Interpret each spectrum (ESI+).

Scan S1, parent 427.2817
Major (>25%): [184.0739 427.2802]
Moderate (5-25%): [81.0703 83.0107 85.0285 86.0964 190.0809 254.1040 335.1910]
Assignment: By mass alone: 86.0964 C5H12N+, 85.0285 C4H5O2+, 81.0703 C6H9+. Retention time: 451 s.

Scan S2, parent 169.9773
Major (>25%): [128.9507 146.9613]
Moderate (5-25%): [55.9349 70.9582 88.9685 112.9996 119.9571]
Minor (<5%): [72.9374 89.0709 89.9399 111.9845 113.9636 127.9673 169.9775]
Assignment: Reads as inorganic or metal-containing ion. Retention time: 452 s.

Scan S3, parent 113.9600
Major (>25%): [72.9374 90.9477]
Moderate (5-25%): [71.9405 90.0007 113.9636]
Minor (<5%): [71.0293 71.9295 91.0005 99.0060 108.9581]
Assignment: Reads as inorganic or metal-containing ion. Retention time: 453 s.

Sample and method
Organism or sample type: Mus musculus
MS platform: Q Exactive
Preparation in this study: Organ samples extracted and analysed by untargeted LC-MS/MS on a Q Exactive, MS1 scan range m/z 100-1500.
Sex: female
Material: lung
Title: ABX 3D Mouse Plates 22-28
